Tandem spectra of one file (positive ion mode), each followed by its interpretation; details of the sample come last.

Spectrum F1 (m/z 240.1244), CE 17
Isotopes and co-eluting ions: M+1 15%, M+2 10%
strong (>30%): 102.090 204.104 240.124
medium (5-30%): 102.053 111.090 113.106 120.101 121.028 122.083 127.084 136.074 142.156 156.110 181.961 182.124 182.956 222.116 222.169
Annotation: Neutral losses: 2 H2O to 204.104. Small ions: 120.101 C5H14NO2+, 113.106 C6H13N2+. RT 7.1 min.

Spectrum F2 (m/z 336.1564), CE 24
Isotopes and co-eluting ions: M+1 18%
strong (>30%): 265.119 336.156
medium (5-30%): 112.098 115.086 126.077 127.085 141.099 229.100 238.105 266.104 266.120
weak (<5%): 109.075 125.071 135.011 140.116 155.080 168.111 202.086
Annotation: Tentative formulas, best first: C13H26N3O5S+ (score 0.08, explains 43%). Small ions: 155.080 C7H11N2O2+, 115.086 C5H11N2O+. RT 6.8 min.

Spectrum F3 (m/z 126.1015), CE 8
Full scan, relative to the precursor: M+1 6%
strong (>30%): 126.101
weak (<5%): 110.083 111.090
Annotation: Ion formula C6H12N3+; adduct and structure open. This scan alone may not settle the call. Estimated probability 0.98. RT 6.8 min.

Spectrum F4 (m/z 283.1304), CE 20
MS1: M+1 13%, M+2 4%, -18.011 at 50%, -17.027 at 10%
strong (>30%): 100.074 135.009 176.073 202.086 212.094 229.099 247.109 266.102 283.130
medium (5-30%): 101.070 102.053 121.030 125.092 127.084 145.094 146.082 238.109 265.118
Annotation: C10H23N2O5S+; most likely C10H22N2O5S as [M+H]+. No structure assigned. Estimated probability 0.76. RT 6.9 min.
Peak formulas, by exact mass: 100.074 = C5H10NO+; 101.070 = C4H9N2O+; 102.053 = C4H8NO2+; 121.030 = C4H9O2S+; 135.009 = C4H7O3S+; 146.082 = C9H10N2+•; 176.073 = C7H14NO2S+; 212.094 = C7H18NO4S+; 229.099 = C10H17N2O2S+; 238.109 = C9H20NO4S+; 247.109 = C10H19N2O3S+; 266.102 = C10H20NO5S+; 283.130 = precursor

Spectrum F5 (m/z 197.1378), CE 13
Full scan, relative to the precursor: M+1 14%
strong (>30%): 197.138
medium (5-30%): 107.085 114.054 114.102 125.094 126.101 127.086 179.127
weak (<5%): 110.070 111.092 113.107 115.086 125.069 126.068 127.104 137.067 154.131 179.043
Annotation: Neutral losses: H2O to 179.127. Small ions: 115.086 C5H11N2O+, 114.102 C5H12N3+, 113.107 C6H13N2+, 110.070 C5H8N3+. Possible markers: 110.070 (histidine immonium). RT 6.9 min.

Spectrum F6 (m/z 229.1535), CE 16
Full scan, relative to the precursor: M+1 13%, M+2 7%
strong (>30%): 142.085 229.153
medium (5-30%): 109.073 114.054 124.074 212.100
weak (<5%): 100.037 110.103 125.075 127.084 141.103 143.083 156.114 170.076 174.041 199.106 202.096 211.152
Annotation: [M+H]+ of C11H20N2O3; best candidate, uncertain: Tmap, CC(C(=O)N1CCCC1C(=O)[O-])[N+](C)(C)C. This scan alone may not settle the call. Estimated probability 0.67. RT 6.9 min.
Ranked candidates for C11H20N2O3 [M+H]+: Tmap, CC(C(=O)N1CCCC1C(=O)[O-])[N+](C)(C)C, p=0.67; something else, p=0.33
Peak formulas, by exact mass: 114.054 = C5H8NO2+; 124.074 = C7H10NO+; 142.085 = C7H12NO2+; 199.106 = C9H15N2O3+; 229.153 = precursor

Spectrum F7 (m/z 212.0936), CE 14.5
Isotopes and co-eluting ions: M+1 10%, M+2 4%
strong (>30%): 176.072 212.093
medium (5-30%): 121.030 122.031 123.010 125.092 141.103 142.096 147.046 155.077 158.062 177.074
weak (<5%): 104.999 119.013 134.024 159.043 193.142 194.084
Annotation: Tentative formulas, best first: C7H18NO4S+ (score 0.19, explains 21%). Neutral losses: 2 H2O to 176.072, 3 H2O to 158.062. RT 7.1 min.

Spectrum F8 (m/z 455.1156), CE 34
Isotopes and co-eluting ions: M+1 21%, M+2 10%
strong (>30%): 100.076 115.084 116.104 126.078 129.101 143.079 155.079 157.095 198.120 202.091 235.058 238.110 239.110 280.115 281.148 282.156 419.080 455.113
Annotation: Small ions: 129.101 C6H13N2O+. RT 7.0 min.

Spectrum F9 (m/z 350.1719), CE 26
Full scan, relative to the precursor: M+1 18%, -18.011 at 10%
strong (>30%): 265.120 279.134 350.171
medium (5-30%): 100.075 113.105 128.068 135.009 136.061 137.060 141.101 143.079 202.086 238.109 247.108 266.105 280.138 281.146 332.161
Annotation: Probably not a sample metabolite as such: iron adduct ion, FeC15H34O5+. Estimated probability 0.57. RT 6.8 min.

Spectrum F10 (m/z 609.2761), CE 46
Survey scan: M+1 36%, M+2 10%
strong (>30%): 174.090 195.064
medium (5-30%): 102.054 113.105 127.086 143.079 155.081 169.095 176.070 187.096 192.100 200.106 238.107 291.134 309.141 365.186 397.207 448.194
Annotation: [M+H]+ of C33H40N2O9, probably Reserpine, COC(=O)C1C2CC3c4[nH]c5cc(OC)ccc5c4CCN3CC2CC(OC(=O)c2cc(OC)c(OC)c(OC)c2)C1OC. Estimated probability 0.74. RT 7.0 min.
Ranked candidates for C33H40N2O9 [M+H]+: Reserpine, COC(=O)C1C2CC3c4[nH]c5cc(OC)ccc5c4CCN3CC2CC(OC(=O)c2cc(OC)c(OC)c(OC)c2)C1OC, p=0.74; Methoserpidine, COC(=O)C1C2CC3c4[nH]c5ccc(OC)cc5c4CCN3CC2CC(OC(=O)c2cc(OC)c(OC)c(OC)c2)C1OC, p=0.20; something else, p=0.06
Peak formulas, by exact mass: 102.054 = C4H8NO2+; 127.086 = C6H11N2O+; 174.090 = C11H12NO+; 192.100 = C11H14NO2+; 195.064 = C10H11O4+ (piece *C(=O)c1cc(OC)c(OC)c(OC)c1); 200.106 = C13H14NO+; 397.207 = C20H31NO7+•; 448.194 = C23H30NO8+

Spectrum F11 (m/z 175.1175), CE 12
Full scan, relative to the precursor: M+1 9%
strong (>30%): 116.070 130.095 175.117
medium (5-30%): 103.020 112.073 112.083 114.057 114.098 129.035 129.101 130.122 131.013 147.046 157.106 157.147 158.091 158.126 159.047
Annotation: Ion formula C6H15N4O2+; adduct and structure open. This scan alone may not settle the call. RT 7.0 min.

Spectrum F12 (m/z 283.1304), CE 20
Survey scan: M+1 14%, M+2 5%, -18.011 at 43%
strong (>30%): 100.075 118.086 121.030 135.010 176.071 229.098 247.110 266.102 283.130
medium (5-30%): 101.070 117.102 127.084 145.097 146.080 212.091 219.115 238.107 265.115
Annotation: C10H23N2O5S+; most likely C10H22N2O5S as [M+H]+. No structure assigned. Estimated probability 0.75. RT 7.1 min.
Peak formulas, by exact mass: 100.075 = C5H10NO+; 101.070 = C4H9N2O+; 117.102 = C5H13N2O+; 121.030 = C4H9O2S+; 135.010 = C4H7O3S+; 146.080 = C6H12NO3+; 219.115 = C9H19N2O2S+; 229.098 = C10H17N2O2S+; 247.110 = C10H19N2O3S+; 283.130 = precursor

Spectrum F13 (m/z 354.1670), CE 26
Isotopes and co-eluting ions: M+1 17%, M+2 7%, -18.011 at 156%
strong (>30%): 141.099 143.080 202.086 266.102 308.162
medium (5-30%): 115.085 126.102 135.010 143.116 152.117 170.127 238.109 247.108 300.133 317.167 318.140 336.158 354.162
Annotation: Neutral losses: CH2O2 to 308.162. Small ions: 170.127 C8H16N3O+, 152.117 C8H14N3+, 126.102 C6H12N3+, 115.085 C5H11N2O+. RT 7.0 min.

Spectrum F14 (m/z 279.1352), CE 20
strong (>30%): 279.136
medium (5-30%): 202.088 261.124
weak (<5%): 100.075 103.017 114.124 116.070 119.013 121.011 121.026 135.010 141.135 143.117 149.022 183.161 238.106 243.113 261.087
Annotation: Neutral losses: H2O to 261.124. RT 6.9 min.

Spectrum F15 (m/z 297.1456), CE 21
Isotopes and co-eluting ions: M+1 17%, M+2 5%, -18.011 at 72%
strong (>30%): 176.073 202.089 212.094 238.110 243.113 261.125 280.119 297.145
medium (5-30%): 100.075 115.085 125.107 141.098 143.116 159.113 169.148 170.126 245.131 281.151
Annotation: Neutral losses: NH3 to 280.119, 2 H2O to 261.125, 3 H2O to 243.113. Small ions: 143.116 C7H15N2O+, 115.085 C5H11N2O+, 100.075 C5H10NO+. RT 6.9 min.

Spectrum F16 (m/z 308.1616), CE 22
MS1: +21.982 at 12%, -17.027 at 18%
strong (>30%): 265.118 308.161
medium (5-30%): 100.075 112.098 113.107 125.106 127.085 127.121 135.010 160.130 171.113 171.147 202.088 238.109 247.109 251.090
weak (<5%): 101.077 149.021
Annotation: Small ions: 127.085 C6H11N2O+, 113.107 C6H13N2+, 100.075 C5H10NO+. RT 7.0 min.

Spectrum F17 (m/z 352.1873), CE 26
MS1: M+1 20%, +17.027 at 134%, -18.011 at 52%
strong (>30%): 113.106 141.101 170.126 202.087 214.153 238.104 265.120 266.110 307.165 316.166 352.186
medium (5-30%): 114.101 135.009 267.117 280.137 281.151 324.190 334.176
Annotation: Tentative formulas, best first: C14H30N3O5S+ (score 0.78, explains 56%). Top candidate: [M+H]+ of C14H29N3O5S. Assuming C14H30N3O5S+: fragment formulas: 334.176 C14H28N3O4S+, 316.166 C14H26N3O3S+, 307.165 C13H27N2O4S+, 281.151 C11H25N2O4S+, 265.120 C10H21N2O4S+, 214.153 C10H20N3O2+, 141.101 C7H13N2O+, 135.009 C4H7O3S+, 114.101 C5H12N3+, 113.106 C6H13N2+. Neutral losses: H2O to 334.176, 2 H2O to 316.166, CH3NO to 307.165. RT 6.9 min.

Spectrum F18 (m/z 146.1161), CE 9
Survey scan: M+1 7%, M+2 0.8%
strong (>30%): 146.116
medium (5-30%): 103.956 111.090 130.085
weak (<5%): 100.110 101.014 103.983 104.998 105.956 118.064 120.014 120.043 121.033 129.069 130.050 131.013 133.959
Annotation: Best ion formula, uncertain: C7H16NO2+. This scan alone may not settle the call. RT 6.9 min.

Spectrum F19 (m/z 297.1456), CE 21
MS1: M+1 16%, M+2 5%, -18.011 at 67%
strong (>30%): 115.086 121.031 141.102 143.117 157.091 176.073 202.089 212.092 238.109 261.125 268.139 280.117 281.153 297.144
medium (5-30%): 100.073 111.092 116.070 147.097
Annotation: Neutral losses: 2 H2O to 261.125. Small ions: 143.117 C7H15N2O+, 116.070 C5H10NO2+, 115.086 C5H11N2O+. RT 7.1 min.

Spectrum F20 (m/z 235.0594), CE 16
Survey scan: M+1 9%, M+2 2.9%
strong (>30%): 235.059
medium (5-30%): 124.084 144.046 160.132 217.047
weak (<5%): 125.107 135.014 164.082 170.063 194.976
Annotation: No confident match or formula. RT 7.0 min.

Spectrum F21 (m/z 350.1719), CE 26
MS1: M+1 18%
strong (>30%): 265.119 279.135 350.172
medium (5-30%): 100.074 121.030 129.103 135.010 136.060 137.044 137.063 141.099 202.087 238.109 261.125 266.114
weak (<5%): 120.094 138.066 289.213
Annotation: Small ions: 137.044 C5H5N4O+, 136.060 C5H6N5+. Possible markers: 136.060 (protonated adenine). RT 6.9 min.

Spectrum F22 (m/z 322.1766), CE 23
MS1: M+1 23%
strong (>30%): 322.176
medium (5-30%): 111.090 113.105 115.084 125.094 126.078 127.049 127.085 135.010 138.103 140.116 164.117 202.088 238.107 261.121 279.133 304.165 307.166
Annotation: Neutral losses: H2O to 304.165. Small ions: 164.117 C9H14N3+, 127.049 C5H7N2O2+. RT 6.8 min.

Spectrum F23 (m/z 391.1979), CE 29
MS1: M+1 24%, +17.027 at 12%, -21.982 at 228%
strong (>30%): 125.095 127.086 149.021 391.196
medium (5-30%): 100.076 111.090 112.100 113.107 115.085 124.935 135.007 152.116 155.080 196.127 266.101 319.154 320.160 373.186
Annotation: Neutral losses: H2O to 373.186. Small ions: 127.086 C6H11N2O+, 125.095 C8H13O+, 111.090 C6H11N2+. RT 7.1 min.

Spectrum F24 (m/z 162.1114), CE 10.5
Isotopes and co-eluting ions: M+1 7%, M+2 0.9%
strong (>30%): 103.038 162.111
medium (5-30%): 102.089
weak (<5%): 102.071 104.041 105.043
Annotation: Ion formula C7H16NO3+; adduct and structure open. This scan alone may not settle the call. Estimated probability 0.98. RT 6.9 min.
Peak formulas, by exact mass: 103.038 = C4H7O3+; 162.111 = precursor

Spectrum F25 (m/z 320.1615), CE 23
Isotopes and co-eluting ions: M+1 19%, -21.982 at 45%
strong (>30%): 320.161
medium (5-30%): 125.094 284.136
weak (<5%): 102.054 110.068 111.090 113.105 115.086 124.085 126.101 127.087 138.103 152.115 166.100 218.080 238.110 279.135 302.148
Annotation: Small ions: 124.085 C6H10N3+, 115.086 C5H11N2O+, 111.090 C6H11N2+, 102.054 C4H8NO2+. RT 6.9 min.

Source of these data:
Source: Homo sapiens
MS platform: Agilent 6550 QTOF
Sample metadata: material: follicular fluid; method: HILIC positive mode; sample source: Follicular fluid; fertility status: Control
Project: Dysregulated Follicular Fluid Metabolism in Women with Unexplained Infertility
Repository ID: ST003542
